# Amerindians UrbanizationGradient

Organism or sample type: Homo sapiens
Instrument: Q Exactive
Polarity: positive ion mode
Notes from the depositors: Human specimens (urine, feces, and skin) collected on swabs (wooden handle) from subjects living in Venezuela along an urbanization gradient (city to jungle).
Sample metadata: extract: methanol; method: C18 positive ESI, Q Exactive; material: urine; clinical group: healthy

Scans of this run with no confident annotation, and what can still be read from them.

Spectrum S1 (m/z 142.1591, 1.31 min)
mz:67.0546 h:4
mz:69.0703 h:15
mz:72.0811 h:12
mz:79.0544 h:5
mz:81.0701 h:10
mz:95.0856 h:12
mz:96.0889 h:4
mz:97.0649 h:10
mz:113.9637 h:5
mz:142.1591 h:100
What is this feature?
Composition C9H20N+; not identified further.

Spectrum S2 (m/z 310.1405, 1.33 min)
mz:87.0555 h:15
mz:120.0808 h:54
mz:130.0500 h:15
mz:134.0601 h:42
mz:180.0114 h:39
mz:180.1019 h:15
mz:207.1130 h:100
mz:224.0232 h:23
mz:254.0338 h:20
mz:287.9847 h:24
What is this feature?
Tentative composition C14H20N3O5+.
Structure candidates for C14H19N3O5 [M+H]+, most likely first: Ser-Phe-Gly, NC(CO)C(=O)NC(Cc1ccccc1)C(=O)NCC(=O)O 0.38; something else 0.62
Assigned peaks: m/z 87.0555 C3H7N2O+; m/z 120.0808 C8H10N+; m/z 130.0500 C5H8NO3+; m/z 134.0601 C8H8NO+; m/z 180.1019 C10H14NO2+; m/z 207.1130 C11H15N2O2+

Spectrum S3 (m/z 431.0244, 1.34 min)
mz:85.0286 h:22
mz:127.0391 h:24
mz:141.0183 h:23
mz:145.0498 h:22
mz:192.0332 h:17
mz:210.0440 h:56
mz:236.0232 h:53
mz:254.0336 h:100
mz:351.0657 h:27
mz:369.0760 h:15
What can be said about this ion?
Fragments with one fitting formula: 85.0286 C4H5O2+.

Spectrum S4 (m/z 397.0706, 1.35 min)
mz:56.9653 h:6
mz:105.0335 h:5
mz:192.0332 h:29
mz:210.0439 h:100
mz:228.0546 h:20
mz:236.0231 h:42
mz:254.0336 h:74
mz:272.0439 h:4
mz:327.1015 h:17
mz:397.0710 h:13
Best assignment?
Tentative formulas, best first: C16H17N2O8S+ 0.41.

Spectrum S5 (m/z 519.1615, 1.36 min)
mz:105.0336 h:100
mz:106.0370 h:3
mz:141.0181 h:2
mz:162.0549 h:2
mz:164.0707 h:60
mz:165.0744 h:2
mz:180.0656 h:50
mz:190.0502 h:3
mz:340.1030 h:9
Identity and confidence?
Tentative formulas, best first: C24H27N2O11+ 0.36.

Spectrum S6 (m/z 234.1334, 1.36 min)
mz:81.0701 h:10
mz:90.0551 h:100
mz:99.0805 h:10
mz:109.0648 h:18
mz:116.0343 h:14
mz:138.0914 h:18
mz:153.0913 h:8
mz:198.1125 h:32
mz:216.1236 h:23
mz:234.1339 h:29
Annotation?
Likely formula C10H19NO5 ([M+H]+, ion C10H20NO5+).
Structure candidates for C10H19NO5 [M+H]+, most likely first: CC(O)C(C)(C)C(O)C(=O)NCCC(=O)O 0.22; CC(C)(CCO)C(O)C(=O)NCCC(=O)O 0.09; something else 0.69
Assigned peaks: m/z 81.0701 C6H9+; m/z 90.0551 C3H8NO2+; m/z 99.0805 C6H11O+; m/z 109.0648 C7H9O+; m/z 116.0343 C4H6NO3+; m/z 138.0914 C8H12NO+ (loss of C2H8O4); m/z 153.0913 C9H13O2+ (loss of CH7NO3); m/z 198.1125 C10H16NO3+ (loss of 2 H2O); m/z 216.1236 C10H18NO4+ (loss of H2O); m/z 234.1339 C10H20NO5+ precursor

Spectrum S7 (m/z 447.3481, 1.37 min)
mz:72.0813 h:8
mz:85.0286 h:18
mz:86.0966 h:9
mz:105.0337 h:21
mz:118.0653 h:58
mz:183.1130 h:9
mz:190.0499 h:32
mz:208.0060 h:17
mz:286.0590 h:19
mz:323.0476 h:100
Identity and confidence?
Fragments with one fitting formula: 118.0653 C8H8N+, 86.0966 C5H12N+, 85.0286 C4H5O2+, 72.0813 C4H10N+.

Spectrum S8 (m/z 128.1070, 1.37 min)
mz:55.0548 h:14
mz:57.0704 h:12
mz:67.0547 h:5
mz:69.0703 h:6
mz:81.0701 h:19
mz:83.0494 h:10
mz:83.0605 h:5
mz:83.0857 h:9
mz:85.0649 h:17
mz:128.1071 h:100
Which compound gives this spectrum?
Likely formula C7H13NO ([M+H]+, ion C7H14NO+).
Structure candidates for C7H13NO [M+H]+, most likely first: 3-quinuclidinol, OC1CN2CCC1CC2 0.11; 1-amino-5-methylhex-4-en-3-one, CC(C)=CC(=O)CCN 0.03; something else 0.86
Assigned peaks: m/z 55.0548 C4H7+ (loss of C3H7NO); m/z 57.0704 C4H9+ (loss of C3H5NO); m/z 67.0547 C5H7+ (loss of C2H7NO); m/z 69.0703 C5H9+ (loss of C2H5NO); m/z 81.0701 C6H9+ (loss of CH5NO); m/z 83.0494 C5H7O+ (loss of C2H7N); m/z 83.0857 C6H11+ (loss of CH3NO); m/z 85.0649 C5H9O+ (loss of C2H5N); m/z 128.1071 C7H14NO+ precursor

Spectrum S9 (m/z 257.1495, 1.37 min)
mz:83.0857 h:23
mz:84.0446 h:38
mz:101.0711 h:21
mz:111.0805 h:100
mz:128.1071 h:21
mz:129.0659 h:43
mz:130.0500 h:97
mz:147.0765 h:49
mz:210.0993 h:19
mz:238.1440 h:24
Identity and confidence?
Likely formula C12H20N2O4 ([M+H]+, ion C12H21N2O4+). Class: Carboxylic acids and derivatives.
Structure candidates for C12H20N2O4 [M+H]+, most likely first: N(2)-[(2E)-3-methylhex-2-enoyl]-glutamine, CCCC(C)=CC(=O)NC(CCC(N)=O)C(=O)O 0.17; 5-amino-2-(hept-2-enoylamino)-5-oxopentanoic acid, CCCCC=CC(=O)NC(CCC(N)=O)C(=O)O (in silico) 0.06; something else 0.77
Assigned peaks: m/z 83.0857 C6H11+; m/z 84.0446 C4H6NO+; m/z 101.0711 C4H9N2O+; m/z 111.0805 C7H11O+; m/z 128.1071 C7H14NO+; m/z 129.0659 C5H9N2O2+; m/z 130.0500 C5H8NO3+; m/z 147.0765 C5H11N2O3+; m/z 210.0993 C10H14N2O3+•

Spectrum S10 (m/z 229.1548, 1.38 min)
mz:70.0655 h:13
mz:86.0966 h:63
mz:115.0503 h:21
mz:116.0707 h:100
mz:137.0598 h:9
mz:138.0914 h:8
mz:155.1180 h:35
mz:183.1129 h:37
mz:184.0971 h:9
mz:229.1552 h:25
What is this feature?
Likely formula C11H20N2O3 ([M+H]+, ion C11H21N2O3+). Class: Carboxylic acids and derivatives.
Assigned peaks: m/z 70.0655 C4H8N+; m/z 86.0966 C5H12N+; m/z 115.0503 C4H7N2O2+; m/z 116.0707 C5H10NO2+; m/z 137.0598 C8H9O2+ (loss of C3H12N2O); m/z 138.0914 C8H12NO+ (loss of C3H9NO2); m/z 155.1180 C8H15N2O+ (loss of C3H6O2); m/z 183.1129 C9H15N2O2+ (loss of C2H6O); m/z 184.0971 C9H14NO3+ (loss of C2H7N); m/z 229.1552 C11H21N2O3+ precursor

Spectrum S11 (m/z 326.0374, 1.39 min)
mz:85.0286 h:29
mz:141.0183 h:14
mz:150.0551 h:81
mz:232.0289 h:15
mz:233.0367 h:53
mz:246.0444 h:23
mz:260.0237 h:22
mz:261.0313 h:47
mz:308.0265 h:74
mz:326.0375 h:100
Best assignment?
Likely Urothion, CSc1c(C(O)CO)sc2nc3nc(N)[nH]c(=O)c3nc12 (C11H11N5O3S2, [M+H]+).
Structure candidates for C11H11N5O3S2 [M+H]+, most likely first: Urothion, CSc1c(C(O)CO)sc2nc3nc(N)[nH]c(=O)c3nc12 0.77; something else 0.23
Assigned peaks: m/z 85.0286 C4H5O2+; m/z 150.0551 C8H8NO2+; m/z 232.0289 C9H6N5OS+ (loss of C2H6O2S); m/z 233.0367 C9H7N5OS+•; m/z 246.0444 C10H8N5OS+ (loss of CH4O2S); m/z 260.0237 C10H6N5O2S+ (loss of CH6OS); m/z 261.0313 C10H7N5O2S+•; m/z 308.0265 C11H10N5O2S2+ (loss of H2O); m/z 326.0375 C11H12N5O3S2+ precursor

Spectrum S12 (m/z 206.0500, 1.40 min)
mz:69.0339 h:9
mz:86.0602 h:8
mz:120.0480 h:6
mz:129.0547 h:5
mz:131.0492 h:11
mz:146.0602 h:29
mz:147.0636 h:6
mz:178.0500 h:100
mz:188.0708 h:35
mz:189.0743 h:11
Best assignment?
Probably not a sample metabolite as such: calcium adduct ion, CaC6H15N2OCl+.

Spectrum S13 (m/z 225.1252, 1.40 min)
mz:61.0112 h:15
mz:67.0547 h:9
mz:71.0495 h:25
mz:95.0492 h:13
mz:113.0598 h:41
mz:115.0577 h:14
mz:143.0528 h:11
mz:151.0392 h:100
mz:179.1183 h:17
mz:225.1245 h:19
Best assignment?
Likely formula C11H16N2O3 ([M+H]+, ion C11H17N2O3+).
Assigned peaks: m/z 67.0547 C5H7+; m/z 71.0495 C4H7O+; m/z 95.0492 C6H7O+; m/z 113.0598 C6H9O2+; m/z 151.0392 C8H7O3+ (loss of C3H10N2); m/z 179.1183 C10H15N2O+ (loss of CH2O2); m/z 225.1245 C11H17N2O3+ precursor

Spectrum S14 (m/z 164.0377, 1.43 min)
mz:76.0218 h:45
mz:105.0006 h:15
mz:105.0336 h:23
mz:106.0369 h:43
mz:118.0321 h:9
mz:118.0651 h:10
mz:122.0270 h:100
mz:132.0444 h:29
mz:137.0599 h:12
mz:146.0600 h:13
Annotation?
[M+H]+ of C5H9NO3S; a weak lead is N-acetyl-l-cysteine, CC(=O)NC(CS)C(=O)O or something close to it. Class: Carboxylic acids and derivatives.
Structure candidates for C5H9NO3S [M+H]+, most likely first: N-acetyl-l-cysteine, CC(=O)NC(CS)C(=O)O 0.41; something else 0.59
Assigned peaks: m/z 76.0218 C2H6NS+ (loss of C3H4O3); m/z 105.0006 C3H5O2S+ (loss of C2H5NO); m/z 118.0321 C4H8NOS+ (loss of CH2O2); m/z 122.0270 C3H8NO2S+ (loss of C2H2O)

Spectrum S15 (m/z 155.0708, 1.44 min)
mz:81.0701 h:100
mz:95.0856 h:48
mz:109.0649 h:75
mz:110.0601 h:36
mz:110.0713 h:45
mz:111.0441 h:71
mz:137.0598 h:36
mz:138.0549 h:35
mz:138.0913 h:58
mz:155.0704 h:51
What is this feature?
Neutral losses: H2O to 137.0598, CH2O2 to 109.0649, C2H2O3 to 81.0701. Fragments with one fitting formula: 110.0713 C5H8N3+, 95.0856 C7H11+, 81.0701 C6H9+. Often a marker: 110.0713 (histidine immonium); isomers are possible.

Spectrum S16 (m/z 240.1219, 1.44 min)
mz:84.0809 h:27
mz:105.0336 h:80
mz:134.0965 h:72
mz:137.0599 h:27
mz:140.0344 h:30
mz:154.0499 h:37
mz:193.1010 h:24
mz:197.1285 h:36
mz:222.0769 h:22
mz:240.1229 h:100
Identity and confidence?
Tentative composition C12H18NO4+. This scan alone may not settle the call.
Assigned peaks: m/z 84.0809 C5H10N+; m/z 105.0336 C7H5O+; m/z 134.0965 C9H12N+; m/z 137.0599 C8H9O2+; m/z 140.0344 C6H6NO3+; m/z 154.0499 C7H8NO3+ (loss of C5H10O); m/z 240.1229 C12H18NO4+ precursor

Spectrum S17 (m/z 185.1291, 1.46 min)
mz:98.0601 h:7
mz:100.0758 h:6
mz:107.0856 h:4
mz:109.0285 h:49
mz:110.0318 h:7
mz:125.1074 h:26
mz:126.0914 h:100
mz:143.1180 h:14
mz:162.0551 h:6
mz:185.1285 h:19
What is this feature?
[M+H]+ of C9H16N2O2; best candidate, uncertain: N-[3-(2-oxopyrrolidin-1-yl)propyl]acetamide, CC(=O)NCCCN1CCCC1=O.
Structure candidates for C9H16N2O2 [M+H]+, most likely first: N-[3-(2-oxopyrrolidin-1-yl)propyl]acetamide, CC(=O)NCCCN1CCCC1=O 0.53; something else 0.47
Assigned peaks: m/z 98.0601 C5H8NO+ (loss of C4H9NO); m/z 100.0758 C5H10NO+ (loss of C4H7NO); m/z 107.0856 C8H11+ (loss of CH6N2O2); m/z 125.1074 C7H13N2+ (loss of C2H4O2); m/z 126.0914 C7H12NO+ (loss of C2H5NO); m/z 143.1180 C7H15N2O+ (loss of C2H2O); m/z 185.1285 C9H17N2O2+ precursor

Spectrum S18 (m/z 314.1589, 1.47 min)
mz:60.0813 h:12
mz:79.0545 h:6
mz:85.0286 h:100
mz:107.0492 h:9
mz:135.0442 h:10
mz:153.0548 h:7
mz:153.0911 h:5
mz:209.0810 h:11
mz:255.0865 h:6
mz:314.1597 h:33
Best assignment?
Likely formula C15H23NO6 ([M+H]+, ion C15H24NO6+). Class: Fatty Acyls.
Assigned peaks: m/z 60.0813 C3H10N+; m/z 79.0545 C6H7+; m/z 85.0286 C4H5O2+; m/z 107.0492 C7H7O+; m/z 135.0442 C8H7O2+; m/z 153.0548 C8H9O3+; m/z 153.0911 C9H13O2+; m/z 209.0810 C11H13O4+; m/z 255.0865 C12H15O6+ (loss of C3H9N); m/z 314.1597 C15H24NO6+ precursor

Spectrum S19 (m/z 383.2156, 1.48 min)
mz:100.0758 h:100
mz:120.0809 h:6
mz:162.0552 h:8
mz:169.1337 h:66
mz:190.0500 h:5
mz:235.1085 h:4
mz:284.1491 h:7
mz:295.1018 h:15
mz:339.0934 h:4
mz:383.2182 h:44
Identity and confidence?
Tentative composition C19H31N2O6+.
Assigned peaks: m/z 100.0758 C5H10NO+; m/z 120.0809 C8H10N+; m/z 162.0552 C9H8NO2+; m/z 169.1337 C9H17N2O+; m/z 190.0500 C10H8NO3+; m/z 235.1085 C12H15N2O3+; m/z 284.1491 C14H22NO5+ (loss of C5H9NO); m/z 383.2182 C19H31N2O6+ precursor

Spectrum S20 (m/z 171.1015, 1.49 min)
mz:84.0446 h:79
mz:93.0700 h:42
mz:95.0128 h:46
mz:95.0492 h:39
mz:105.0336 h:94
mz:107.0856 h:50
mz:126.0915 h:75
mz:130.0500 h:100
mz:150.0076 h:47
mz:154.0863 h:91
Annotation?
Likely formula C9H14O3 ([M+H]+, ion C9H15O3+).
Assigned peaks: m/z 93.0700 C7H9+ (loss of C2H6O3); m/z 95.0492 C6H7O+ (loss of C3H8O2); m/z 105.0336 C7H5O+ (loss of C2H10O2); m/z 107.0856 C8H11+ (loss of CH2O2 + H2O)

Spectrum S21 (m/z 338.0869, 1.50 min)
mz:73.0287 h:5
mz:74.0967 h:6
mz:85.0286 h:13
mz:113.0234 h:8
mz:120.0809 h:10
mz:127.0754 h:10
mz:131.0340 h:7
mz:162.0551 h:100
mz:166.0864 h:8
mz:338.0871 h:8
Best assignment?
Likely formula C15H15NO8 ([M+H]+, ion C15H16NO8+). Class: Organooxygen compounds.
Assigned peaks: m/z 73.0287 C3H5O2+; m/z 85.0286 C4H5O2+; m/z 113.0234 C5H5O3+; m/z 120.0809 C8H10N+; m/z 127.0754 C7H11O2+; m/z 131.0340 C5H7O4+; m/z 162.0551 C9H8NO2+; m/z 166.0864 C9H12NO2+; m/z 338.0871 C15H16NO8+ precursor

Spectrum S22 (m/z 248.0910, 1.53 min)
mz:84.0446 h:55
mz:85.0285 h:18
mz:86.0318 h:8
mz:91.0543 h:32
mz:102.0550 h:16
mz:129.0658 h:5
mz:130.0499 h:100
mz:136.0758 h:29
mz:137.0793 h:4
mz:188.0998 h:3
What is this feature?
[M+H-H2O]+ of C13H15NO5; a weak lead is N-Phenylacetylglutamic acid, O=C(O)CCC(NC(=O)Cc1ccccc1)C(=O)O or something close to it.
Structure candidates for C13H15NO5 [M+H-H2O]+, most likely first: N-Phenylacetylglutamic acid, O=C(O)CCC(NC(=O)Cc1ccccc1)C(=O)O 0.45; something else 0.55
Assigned peaks: m/z 84.0446 C4H6NO+; m/z 85.0285 C4H5O2+; m/z 91.0543 C7H7+; m/z 102.0550 C4H8NO2+; m/z 130.0499 C5H8NO3+; m/z 136.0758 C8H10NO+

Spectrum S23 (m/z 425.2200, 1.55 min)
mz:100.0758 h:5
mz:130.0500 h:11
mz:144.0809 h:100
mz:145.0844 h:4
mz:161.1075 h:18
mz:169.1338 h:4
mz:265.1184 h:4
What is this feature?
Fragments with one fitting formula: 161.1075 C10H13N2+, 144.0809 C10H10N+, 130.0500 C5H8NO3+.

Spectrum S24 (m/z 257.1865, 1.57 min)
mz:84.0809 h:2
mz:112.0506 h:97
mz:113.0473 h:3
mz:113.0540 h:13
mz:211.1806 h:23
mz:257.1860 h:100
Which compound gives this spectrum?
Tentative composition C13H25N2O3+. This scan alone may not settle the call.

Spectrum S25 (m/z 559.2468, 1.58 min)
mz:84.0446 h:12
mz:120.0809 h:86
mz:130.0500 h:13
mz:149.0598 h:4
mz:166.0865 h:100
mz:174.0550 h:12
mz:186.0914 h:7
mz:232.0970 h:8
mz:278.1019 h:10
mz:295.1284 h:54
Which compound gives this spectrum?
Tentative formulas, best first: C20H39N4O14+ 0.09. Fragments with one fitting formula: 130.0500 C5H8NO3+, 120.0809 C8H10N+, 84.0446 C4H6NO+. Often a marker: 120.0809 (phenylalanine immonium); isomers are possible.

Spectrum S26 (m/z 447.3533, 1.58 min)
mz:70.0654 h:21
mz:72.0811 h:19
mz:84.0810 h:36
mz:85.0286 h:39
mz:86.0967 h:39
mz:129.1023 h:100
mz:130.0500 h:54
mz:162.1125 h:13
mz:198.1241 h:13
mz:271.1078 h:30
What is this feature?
Fragments with one fitting formula: 130.0500 C5H8NO3+, 86.0967 C5H12N+, 85.0286 C4H5O2+, 84.0810 C5H10N+, 72.0811 C4H10N+, 70.0654 C4H8N+. Often a marker: 86.0967 (leucine or isoleucine immonium), 84.0810 (lysine or pipecolate immonium), 70.0654 (proline immonium); isomers are possible.

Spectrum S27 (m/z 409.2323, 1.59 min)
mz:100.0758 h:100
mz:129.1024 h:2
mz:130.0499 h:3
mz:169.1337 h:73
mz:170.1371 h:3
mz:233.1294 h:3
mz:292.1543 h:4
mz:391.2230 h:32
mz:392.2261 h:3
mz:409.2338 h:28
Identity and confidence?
Tentative formulas, best first: C21H33N2O6+ 0.75. If right, neutral C21H32N2O6, [M+H]+. If C21H33N2O6+: main product ions: 391.2230 C21H31N2O5+, 292.1543 C16H22NO4+, 169.1337 C9H17N2O+, 100.0758 C5H10NO+. Neutral losses: H2O to 391.2230.

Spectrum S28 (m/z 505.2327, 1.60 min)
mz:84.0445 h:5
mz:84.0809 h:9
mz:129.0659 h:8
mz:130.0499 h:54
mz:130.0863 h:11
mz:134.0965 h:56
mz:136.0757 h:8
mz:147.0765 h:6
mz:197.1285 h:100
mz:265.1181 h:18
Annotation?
Tentative formulas, best first: C29H33N2O6+ 0.38. Fragments with one fitting formula: 147.0765 C5H11N2O3+, 134.0965 C9H12N+, 130.0499 C5H8NO3+, 129.0659 C5H9N2O2+, 84.0809 C5H10N+, 84.0445 C4H6NO+.

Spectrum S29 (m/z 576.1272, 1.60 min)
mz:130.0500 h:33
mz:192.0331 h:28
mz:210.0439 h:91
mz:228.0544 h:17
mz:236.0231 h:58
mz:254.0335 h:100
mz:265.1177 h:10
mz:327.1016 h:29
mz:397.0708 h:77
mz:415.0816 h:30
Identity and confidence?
Fragments with one fitting formula: 130.0500 C5H8NO3+.

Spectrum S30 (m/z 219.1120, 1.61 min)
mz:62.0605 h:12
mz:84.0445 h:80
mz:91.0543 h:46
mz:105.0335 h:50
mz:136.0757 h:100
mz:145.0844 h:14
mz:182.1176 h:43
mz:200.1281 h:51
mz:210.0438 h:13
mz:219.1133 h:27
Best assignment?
Likely formula C12H14N2O2 ([M+H]+, ion C12H15N2O2+).
Assigned peaks: m/z 62.0605 C2H8NO+; m/z 84.0445 C4H6NO+; m/z 91.0543 C7H7+; m/z 105.0335 C7H5O+; m/z 136.0757 C8H10NO+ (loss of C4H5NO); m/z 219.1133 C12H15N2O2+ precursor
